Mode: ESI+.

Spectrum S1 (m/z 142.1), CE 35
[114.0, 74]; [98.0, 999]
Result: Best ion formula, uncertain: C6H12N3O+. A better scan would help confirm this. The spectrum may be mixed. RT 901 s.

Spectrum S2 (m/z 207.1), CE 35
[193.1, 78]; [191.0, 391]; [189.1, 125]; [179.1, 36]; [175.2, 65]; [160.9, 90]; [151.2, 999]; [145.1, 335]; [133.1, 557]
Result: Best ion formula, uncertain: C11H15N2O2+. Another ion of the same compound would help confirm this. RT 903 s.

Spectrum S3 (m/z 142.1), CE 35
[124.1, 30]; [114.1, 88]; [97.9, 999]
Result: Best ion formula, uncertain: C6H12N3O+. A better scan would help confirm this. RT 903 s.

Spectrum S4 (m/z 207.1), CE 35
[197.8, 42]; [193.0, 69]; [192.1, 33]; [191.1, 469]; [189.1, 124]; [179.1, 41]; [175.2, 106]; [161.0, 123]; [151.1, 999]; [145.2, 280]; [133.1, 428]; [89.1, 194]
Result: Best ion formula, uncertain: C11H15N2O2+. Another ion of the same compound would help confirm this. RT 905 s.

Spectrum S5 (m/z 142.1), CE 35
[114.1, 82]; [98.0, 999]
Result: Best ion formula, uncertain: C6H12N3O+. A better scan would help confirm this. RT 907 s.

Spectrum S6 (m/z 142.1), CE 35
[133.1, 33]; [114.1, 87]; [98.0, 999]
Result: Best ion formula, uncertain: C6H12N3O+. A better scan would help confirm this. RT 909 s.

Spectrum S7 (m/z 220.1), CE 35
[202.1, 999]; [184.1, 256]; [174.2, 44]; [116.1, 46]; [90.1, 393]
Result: Composition C9H18NO5+; not identified further. A better scan would help confirm this. RT 910 s.
Candidates for C9H17NO5 [M+H]+, with the chance of each: Hyacinthacine c4, CC1C(O)C(O)C2C(O)C(O)C(CO)N12, p=0.15; Hyacinthacine c2, OCC1CC(O)C2C(O)C(O)C(CO)N12, p=0.07; something else, p=0.78

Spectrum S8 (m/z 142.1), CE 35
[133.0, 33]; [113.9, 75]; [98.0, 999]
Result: Best ion formula, uncertain: C6H12N3O+. A better scan would help confirm this. RT 911 s.

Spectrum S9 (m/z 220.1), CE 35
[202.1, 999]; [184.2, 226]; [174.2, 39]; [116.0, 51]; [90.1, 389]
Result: Composition C9H18NO5+; not identified further. A better scan would help confirm this. RT 912 s.

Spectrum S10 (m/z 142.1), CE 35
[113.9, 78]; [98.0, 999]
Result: Best ion formula, uncertain: C6H12N3O+. A better scan would help confirm this. RT 912 s.

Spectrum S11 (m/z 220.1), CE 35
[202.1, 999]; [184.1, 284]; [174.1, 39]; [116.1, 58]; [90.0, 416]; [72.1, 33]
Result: Composition C9H18NO5+; not identified further. A better scan would help confirm this. RT 914 s.

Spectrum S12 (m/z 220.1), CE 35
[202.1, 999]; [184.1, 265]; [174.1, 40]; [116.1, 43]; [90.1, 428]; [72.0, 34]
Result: Composition C9H18NO5+; not identified further. A better scan would help confirm this. RT 915 s.

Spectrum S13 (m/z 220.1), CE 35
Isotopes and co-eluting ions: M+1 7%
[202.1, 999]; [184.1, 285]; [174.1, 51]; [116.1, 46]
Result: Composition C9H18NO5+; not identified further. A better scan would help confirm this. RT 917 s.

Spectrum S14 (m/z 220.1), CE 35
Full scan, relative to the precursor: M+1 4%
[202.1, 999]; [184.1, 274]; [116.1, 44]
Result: Composition C9H18NO5+; not identified further. A better scan would help confirm this. RT 919 s.

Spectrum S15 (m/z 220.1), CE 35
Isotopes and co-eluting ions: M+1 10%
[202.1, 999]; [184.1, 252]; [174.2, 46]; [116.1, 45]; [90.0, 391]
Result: Best ion formula, uncertain: C9H18NO5+. RT 921 s.

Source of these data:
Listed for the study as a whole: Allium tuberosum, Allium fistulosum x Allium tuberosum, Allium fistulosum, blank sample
Acquired on: LTQ-FT (Thermo Fisher Scientific)
Run details: organism: Allium tuberosum; cultivar: Kinumidori; tissue: leaf
Project: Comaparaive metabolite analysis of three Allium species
